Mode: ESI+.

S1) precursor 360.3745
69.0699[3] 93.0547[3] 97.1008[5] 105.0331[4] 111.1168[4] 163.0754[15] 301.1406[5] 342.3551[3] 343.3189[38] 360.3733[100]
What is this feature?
Fragments with one fitting formula: 111.1168 C8H15+, 97.1008 C7H13+, 93.0547 C3H9O3+, 69.0699 C5H9+. Retention time: 3.5 min.

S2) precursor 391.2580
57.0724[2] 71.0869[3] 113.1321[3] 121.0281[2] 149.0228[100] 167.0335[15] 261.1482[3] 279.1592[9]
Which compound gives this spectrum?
Formula candidates: C22H35N2O4+ (87% of fragment height). Retention time: 3.9 min.

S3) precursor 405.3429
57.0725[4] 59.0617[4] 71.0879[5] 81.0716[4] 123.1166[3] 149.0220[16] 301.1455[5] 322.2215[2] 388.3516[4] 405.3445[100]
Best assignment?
Fragments with one fitting formula: 123.1166 C9H15+. Retention time: 4.2 min.

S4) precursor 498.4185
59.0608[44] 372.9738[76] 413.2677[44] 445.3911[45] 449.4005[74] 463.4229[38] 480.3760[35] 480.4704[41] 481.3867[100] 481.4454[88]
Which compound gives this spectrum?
Fragments with one fitting formula: 59.0608 C2H7N2+. Retention time: 4.2 min.

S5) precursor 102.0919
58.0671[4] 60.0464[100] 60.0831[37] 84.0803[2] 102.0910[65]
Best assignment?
Best ion formula, uncertain: C5H12NO+. Retention time: 4.4 min.

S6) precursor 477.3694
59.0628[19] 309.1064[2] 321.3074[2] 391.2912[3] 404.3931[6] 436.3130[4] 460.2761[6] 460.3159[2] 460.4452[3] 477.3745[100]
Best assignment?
Unassigned. Retention time: 4.5 min.

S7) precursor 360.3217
95.0848[1] 105.0329[4] 163.0741[24] 239.2359[16](C16H31O+ loss of C6H12NNa) 256.2629[32](C16H34NO+ loss of C6H9Na) 301.1391[7] 316.2858[7] 343.1534[5] 343.3147[1] 360.3222[100](C22H43NNaO+ precursor)
What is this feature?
Probably FA 22:1 amide, C22H43NO, as [M+Na]+. This ion alone may not settle the call. Retention time: 4.5 min.

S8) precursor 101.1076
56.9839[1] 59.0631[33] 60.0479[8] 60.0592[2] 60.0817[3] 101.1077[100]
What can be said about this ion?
Likely formula C5H12N2 ([M+H]+, ion C5H13N2+). Retention time: 4.5 min.

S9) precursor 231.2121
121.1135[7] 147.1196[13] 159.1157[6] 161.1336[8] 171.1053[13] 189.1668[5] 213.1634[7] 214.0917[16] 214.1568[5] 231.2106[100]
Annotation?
No annotation. Retention time: 4.7 min.

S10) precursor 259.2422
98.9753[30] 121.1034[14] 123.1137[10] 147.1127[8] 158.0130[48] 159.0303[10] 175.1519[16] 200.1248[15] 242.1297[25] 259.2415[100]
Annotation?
Not annotated. Retention time: 4.7 min.

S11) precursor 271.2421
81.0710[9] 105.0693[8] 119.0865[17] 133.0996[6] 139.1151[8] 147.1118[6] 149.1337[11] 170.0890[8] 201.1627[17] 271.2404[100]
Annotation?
Fragments with one fitting formula: 105.0693 C8H9+. Retention time: 4.7 min.

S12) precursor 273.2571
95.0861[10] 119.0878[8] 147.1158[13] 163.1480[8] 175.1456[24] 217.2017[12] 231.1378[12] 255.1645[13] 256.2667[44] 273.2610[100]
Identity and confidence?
Fragments with one fitting formula: 163.1480 C12H19+, 95.0861 C7H11+. Retention time: 4.7 min.

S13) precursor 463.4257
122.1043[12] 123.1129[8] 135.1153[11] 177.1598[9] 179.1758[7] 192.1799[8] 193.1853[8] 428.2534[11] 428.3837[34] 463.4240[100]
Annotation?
No confident match or formula. Retention time: 4.7 min.

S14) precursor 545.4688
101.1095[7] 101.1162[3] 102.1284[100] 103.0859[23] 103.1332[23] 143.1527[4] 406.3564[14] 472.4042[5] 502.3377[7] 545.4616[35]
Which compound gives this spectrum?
Fragments with one fitting formula: 103.0859 C4H11N2O+, 102.1284 C6H16N+. Formula candidates: C34H61N2O3+ (55% of fragment height). Retention time: 4.7 min.

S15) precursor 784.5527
184.0720[3] 339.2877[2](C21H39O3+) 375.2530[2](C23H35O4+) 384.3330[1] 599.5032[1](C39H67O4+ loss of C4H12NO5P) 625.5184[10] 643.5293[25](C41H71O5+ loss of C2H8NO4P) 748.5298[2](C43H75NO7P+ loss of 2 H2O) 766.5469[15] 784.5494[100](C43H79NO9P+ precursor)
Which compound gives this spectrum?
Best ion formula, uncertain: C43H79NO9P+. This scan alone may not settle the call. Retention time: 4.9 min.

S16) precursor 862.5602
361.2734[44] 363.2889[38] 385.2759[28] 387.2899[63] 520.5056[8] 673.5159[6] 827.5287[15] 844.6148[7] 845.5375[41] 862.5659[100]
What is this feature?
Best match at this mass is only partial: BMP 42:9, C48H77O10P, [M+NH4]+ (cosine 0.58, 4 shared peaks). Retention time: 4.9 min.

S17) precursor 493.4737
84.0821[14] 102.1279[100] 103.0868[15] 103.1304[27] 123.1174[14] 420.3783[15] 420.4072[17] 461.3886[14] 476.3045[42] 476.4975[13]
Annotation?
Fragments with one fitting formula: 123.1174 C9H15+, 103.0868 C4H11N2O+, 102.1279 C6H16N+. Retention time: 5.0 min.

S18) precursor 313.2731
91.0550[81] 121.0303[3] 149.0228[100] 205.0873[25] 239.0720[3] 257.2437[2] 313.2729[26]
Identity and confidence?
Best ion formula, uncertain: C19H37O3+. Possibly formed in the source. Retention time: 5.0 min.

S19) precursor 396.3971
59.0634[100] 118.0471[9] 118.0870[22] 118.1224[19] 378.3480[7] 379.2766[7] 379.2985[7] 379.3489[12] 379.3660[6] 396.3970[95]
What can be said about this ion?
Fragments with one fitting formula: 118.1224 C6H16NO+, 118.0870 C5H12NO2+. Retention time: 5.1 min.

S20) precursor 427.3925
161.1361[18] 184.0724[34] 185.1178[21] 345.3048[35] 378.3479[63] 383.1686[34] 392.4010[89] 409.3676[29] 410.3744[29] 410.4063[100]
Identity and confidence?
No confident match or formula. Retention time: 5.2 min.

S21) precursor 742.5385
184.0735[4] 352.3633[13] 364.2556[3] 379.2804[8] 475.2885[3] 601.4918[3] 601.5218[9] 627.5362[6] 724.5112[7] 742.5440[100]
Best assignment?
Precursor loses C2H8NO4P to 601.5218. Retention time: 5.3 min.

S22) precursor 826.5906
184.0730[10](C5H15NO4P+) 339.2902[2](C21H39O3+) 391.2840[1](C24H39O4+) 549.4897[12](C35H65O4+) 641.5150[1] 643.5125[1] 643.5397[2] 808.5854[20](C46H83NO8P+ loss of H2O) 809.5352[2] 826.5918[100](C46H85NO9P+ precursor)
Which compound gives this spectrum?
Best ion formula, uncertain: C46H85NO9P+. Retention time: 5.3 min.

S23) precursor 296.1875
121.0286[3] 149.0230[100](C8H5O3+ loss of C8H21NO) 205.0845[15] 279.1582[17](C16H23O4+ loss of NH3)
Annotation?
[M+NH4]+ of C16H22O4; probably Dibutyl phthalate, CCCCOC(=O)c1ccccc1C(=O)OCCCC or a near isomer. Retention time: 5.4 min.
Ranked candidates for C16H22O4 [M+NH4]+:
0.45 Dibutyl phthalate, CCCCOC(=O)c1ccccc1C(=O)OCCCC
0.03 Diisobutyl phthalate, CC(C)COC(=O)c1ccccc1C(=O)OCC(C)C
0.52 none of these

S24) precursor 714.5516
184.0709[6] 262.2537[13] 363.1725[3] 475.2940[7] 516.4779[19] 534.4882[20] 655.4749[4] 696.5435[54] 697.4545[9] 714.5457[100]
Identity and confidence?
Precursor loses H2O to 696.5435, C6H12O6 to 534.4882. Retention time: 5.4 min.

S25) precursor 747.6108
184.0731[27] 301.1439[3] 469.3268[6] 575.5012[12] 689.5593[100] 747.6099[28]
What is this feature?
Formula candidates: C41H83N2O9+ (94% of fragment height). Retention time: 5.4 min.

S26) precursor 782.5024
184.0722[18](C9H12O4+•) 207.9993[20] 311.2977[16] 504.4414[11](C32H58NO3+) 522.5253[100](C34H68NO2+) 540.5308[13] 575.5035[18](C37H67O4+) 597.4888[60] 620.4968[70] 641.5176[25](C41H69O5+ loss of CH4NO5P)
Best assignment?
Probably PS 36:5, C42H72NO10P, as [M+H]+. Retention time: 5.4 min.

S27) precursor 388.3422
101.0602[9](C5H9O2+) 129.0550[33](C6H9O3+) 147.0654[14](C6H11O4+) 241.1830[17] 259.1943[10] 267.2684[67](C18H35O+ loss of C4H11NO3) 284.2924[100] 344.3216[19] 371.3147[73](C22H43O4+ loss of NH3) 388.3463[49](C22H46NO4+ precursor)
What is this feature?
Best ion formula, uncertain: C22H46NO4+. This scan alone may not settle the call. Retention time: 5.5 min.

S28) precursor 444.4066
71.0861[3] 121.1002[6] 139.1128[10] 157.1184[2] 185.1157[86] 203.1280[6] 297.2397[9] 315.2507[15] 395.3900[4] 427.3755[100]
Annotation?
Best ion formula, uncertain: C26H54NO4+. This ion alone may not settle the call. Retention time: 5.5 min.

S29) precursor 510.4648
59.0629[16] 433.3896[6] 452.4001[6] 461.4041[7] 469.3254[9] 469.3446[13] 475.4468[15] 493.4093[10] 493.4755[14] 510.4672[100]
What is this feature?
Not annotated. Retention time: 5.5 min.

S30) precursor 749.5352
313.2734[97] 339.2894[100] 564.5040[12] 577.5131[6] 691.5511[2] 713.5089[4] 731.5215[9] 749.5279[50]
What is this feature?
Formula candidates: C40H78O10P+ (88% of fragment height). The first would be C40H77O10P as [M+H]+. Assuming C40H78O10P+: main product ions: 731.5215 C40H76O9P+, 339.2894 C21H39O3+, 313.2734 C19H37O3+. Retention time: 5.6 min.

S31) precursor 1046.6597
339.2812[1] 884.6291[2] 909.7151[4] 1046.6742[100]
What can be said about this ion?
Composition C52H97NNaO18+; not identified further. This ion alone may not settle the call. Retention time: 5.7 min.

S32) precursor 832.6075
184.0734[100](C5H15NO4P+) 732.5540[70](C40H79NO8P+ loss of C5H8O2) 829.9194[3]
Annotation?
Probably PS 39:1, C45H86NO10P, as [M+H]+. Retention time: 5.9 min.

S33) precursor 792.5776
184.0731[31](C5H15NO4P+) 339.2900[4](C21H39O3+) 603.5347[100](C39H71O4+ loss of C3H12NO6P) 623.5048[4] 734.5625[2] 775.5496[9](C42H80O10P+ loss of NH3)
What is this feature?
Best ion formula, uncertain: C42H83NO10P+. Class: Glycerophospholipids. Retention time: 6.1 min.

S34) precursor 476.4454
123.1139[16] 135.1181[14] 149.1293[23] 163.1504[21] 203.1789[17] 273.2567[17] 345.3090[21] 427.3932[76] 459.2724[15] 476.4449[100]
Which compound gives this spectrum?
Not annotated. Retention time: 6.1 min.

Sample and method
Species: Mus musculus
Treatment: palmitate + oleate
Material: macrophages
Genotype: wild type
Method: QTOF positive mode
Study: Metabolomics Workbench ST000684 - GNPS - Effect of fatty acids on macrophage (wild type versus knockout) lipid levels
